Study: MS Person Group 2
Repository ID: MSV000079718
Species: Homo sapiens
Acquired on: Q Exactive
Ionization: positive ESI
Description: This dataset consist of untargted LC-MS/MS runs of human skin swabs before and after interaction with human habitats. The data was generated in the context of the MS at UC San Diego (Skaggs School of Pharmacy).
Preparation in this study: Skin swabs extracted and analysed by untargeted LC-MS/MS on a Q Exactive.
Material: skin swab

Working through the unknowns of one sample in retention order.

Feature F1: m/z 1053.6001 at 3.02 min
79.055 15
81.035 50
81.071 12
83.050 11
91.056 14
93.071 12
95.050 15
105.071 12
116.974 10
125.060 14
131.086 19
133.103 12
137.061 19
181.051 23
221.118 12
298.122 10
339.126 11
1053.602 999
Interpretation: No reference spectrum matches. Formula: undetermined. By mass alone: 131.086 C10H11+, 125.060 C7H9O2+.

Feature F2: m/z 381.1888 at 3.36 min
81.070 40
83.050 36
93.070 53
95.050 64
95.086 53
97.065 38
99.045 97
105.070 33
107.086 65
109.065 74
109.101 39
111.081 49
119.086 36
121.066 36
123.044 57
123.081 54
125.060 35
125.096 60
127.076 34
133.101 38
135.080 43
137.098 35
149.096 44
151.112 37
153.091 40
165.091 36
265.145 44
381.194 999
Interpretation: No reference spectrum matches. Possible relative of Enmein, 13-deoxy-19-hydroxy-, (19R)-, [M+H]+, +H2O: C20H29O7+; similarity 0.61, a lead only. Formula candidates: C18H30NaO7+, score 0.11. By mass alone: 151.112 C10H15O+, 149.096 C10H13O+, 133.101 C10H13+, 127.076 C7H11O2+, 125.060 C7H9O2+, 119.086 C9H11+, 111.081 C7H11O+, 109.101 C8H13+, 109.065 C7H9O+, 107.086 C8H11+, 105.070 C8H9+, 99.045 C5H7O2+, 97.065 C6H9O+, 95.086 C7H11+, 95.050 C6H7O+, 93.070 C7H9+, 83.050 C5H7O+, 81.070 C6H9+.

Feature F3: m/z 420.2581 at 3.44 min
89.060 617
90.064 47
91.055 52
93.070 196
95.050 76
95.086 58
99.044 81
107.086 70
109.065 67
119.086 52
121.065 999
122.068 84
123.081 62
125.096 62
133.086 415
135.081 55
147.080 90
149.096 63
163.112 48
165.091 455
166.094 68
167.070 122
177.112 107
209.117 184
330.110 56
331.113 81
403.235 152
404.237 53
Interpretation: [M+NH4]+ of C20H34O8, probably OCCOCCOCCOCCOCCOCCOCCOc1ccccc1. Likely class: Phenol ethers.
Peaks: 403.235 = C20H35O8+ loss of NH3; 209.117 = C12H17O3+ (*CCOCCOCCOc1ccccc1); 177.112 = C8H17O4+ (*CCOCCOCCOCCO); 167.070 = C9H11O3+; 165.091 = C10H13O2+ (*CCOCCOc1ccccc1); 163.112 = C11H15O+; 149.096 = C10H13O+; 147.080 = C10H11O+; 133.086 = C6H13O3+ (*CCOCCOCCO); 121.065 = C8H9O+ (*CCOc1ccccc1); 119.086 = C9H11+; 109.065 = C7H9O+ (*COc1ccccc1); 107.086 = C8H11+; 99.044 = C5H7O2+; 95.086 = C7H11+; 95.050 = C6H7O+ (*Oc1ccccc1); 93.070 = C7H9+; 91.055 = C7H7+; 89.060 = C4H9O2+ (*CCOCCO)
Structure candidates for C20H34O8 [M+NH4]+, most likely first: 0.76 OCCOCCOCCOCCOCCOCCOCCOc1ccccc1; 0.24 none of these

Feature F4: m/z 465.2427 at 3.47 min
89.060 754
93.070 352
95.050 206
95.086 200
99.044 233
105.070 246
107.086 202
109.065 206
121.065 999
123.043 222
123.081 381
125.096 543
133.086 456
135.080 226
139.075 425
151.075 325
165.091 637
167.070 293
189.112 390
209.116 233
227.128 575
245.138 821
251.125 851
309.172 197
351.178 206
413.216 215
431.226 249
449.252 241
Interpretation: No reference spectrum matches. Formula: undetermined. By mass alone: 133.086 C6H13O3+, 121.065 C8H9O+, 109.065 C7H9O+, 107.086 C8H11+, 105.070 C8H9+, 99.044 C5H7O2+, 95.086 C7H11+, 95.050 C6H7O+, 93.070 C7H9+, 89.060 C4H9O2+. Possible markers: 133.086 (polyethylene glycol unit), 89.060 (polyethylene glycol unit).

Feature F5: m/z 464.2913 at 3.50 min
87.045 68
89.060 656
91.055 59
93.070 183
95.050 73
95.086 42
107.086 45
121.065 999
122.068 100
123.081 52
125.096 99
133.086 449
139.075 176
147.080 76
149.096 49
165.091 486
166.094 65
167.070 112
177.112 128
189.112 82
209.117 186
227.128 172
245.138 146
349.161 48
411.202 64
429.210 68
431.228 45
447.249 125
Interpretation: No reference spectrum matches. Formula: undetermined. By mass alone: 133.086 C6H13O3+, 121.065 C8H9O+, 95.050 C6H7O+, 93.070 C7H9+, 91.055 C7H7+, 89.060 C4H9O2+, 87.045 C4H7O2+. Possible markers: 133.086 (polyethylene glycol unit), 89.060 (polyethylene glycol unit).

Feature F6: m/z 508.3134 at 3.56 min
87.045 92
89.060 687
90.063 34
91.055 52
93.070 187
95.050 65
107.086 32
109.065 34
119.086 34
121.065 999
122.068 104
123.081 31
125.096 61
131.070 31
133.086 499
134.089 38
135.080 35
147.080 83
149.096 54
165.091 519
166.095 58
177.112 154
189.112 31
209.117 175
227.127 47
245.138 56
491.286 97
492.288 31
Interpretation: [M+NH4]+ of C24H42O10, probably OCCOCCOCCOCCOCCOCCOCCOCCOCCOc1ccccc1. Likely class: Phenol ethers.
Peaks: 491.286 = C24H43O10+ loss of NH3; 245.138 = C12H21O5+; 227.127 = C12H19O4+ (*OCCOCCOCCOc1ccccc1); 209.117 = C12H17O3+ (*CCOCCOCCOc1ccccc1); 177.112 = C8H17O4+ (*CCOCCOCCOCCO); 165.091 = C10H13O2+ (*CCOCCOc1ccccc1); 149.096 = C10H13O+; 147.080 = C10H11O+; 133.086 = C6H13O3+ (*CCOCCOCCO); 121.065 = C8H9O+ (*CCOc1ccccc1); 95.050 = C6H7O+ (*Oc1ccccc1); 93.070 = C7H9+; 91.055 = C7H7+; 89.060 = C4H9O2+ (*CCOCCO); 87.045 = C4H7O2+
Structure candidates for C24H42O10 [M+NH4]+, most likely first: 0.75 OCCOCCOCCOCCOCCOCCOCCOCCOCCOc1ccccc1; 0.25 none of these

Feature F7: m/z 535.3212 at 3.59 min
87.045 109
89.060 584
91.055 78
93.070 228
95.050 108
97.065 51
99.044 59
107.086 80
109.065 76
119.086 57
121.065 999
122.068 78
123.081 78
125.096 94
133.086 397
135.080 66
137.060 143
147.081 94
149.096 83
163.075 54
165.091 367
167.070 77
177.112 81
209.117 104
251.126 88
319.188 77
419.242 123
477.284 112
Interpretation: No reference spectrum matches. Formula candidates: C25H47N2O10+, score 0.16. By mass alone: 149.096 C10H13O+, 133.086 C6H13O3+, 121.065 C8H9O+, 119.086 C9H11+, 109.065 C7H9O+, 107.086 C8H11+, 99.044 C5H7O2+, 97.065 C6H9O+, 95.050 C6H7O+, 93.070 C7H9+, 91.055 C7H7+, 89.060 C4H9O2+, 87.045 C4H7O2+. Possible markers: 133.086 (polyethylene glycol unit), 89.060 (polyethylene glycol unit).

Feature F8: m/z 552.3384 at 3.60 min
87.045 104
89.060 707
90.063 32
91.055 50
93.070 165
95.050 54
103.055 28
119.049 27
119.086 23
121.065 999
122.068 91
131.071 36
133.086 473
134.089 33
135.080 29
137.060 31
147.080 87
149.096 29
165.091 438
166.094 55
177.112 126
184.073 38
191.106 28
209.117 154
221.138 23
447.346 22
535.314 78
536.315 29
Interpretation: [M+NH4]+ of C26H46O11, probably OCCOCCOCCOCCOCCOCCOCCOCCOCCOCCOc1ccccc1. Likely class: Phenol ethers.
Peaks: 535.314 = C26H47O11+ loss of NH3; 209.117 = C12H17O3+ (*CCOCCOCCOc1ccccc1); 177.112 = C8H17O4+ (*CCOCCOCCOCCO); 165.091 = C10H13O2+ (*CCOCCOc1ccccc1); 147.080 = C10H11O+; 133.086 = C6H13O3+ (*CCOCCOCCO); 121.065 = C8H9O+ (*CCOc1ccccc1); 95.050 = C6H7O+ (*Oc1ccccc1); 93.070 = C7H9+; 91.055 = C7H7+; 89.060 = C4H9O2+ (*CCOCCO); 87.045 = C4H7O2+
Structure candidates for C26H46O11 [M+NH4]+, most likely first: 0.74 OCCOCCOCCOCCOCCOCCOCCOCCOCCOCCOc1ccccc1; 0.26 none of these
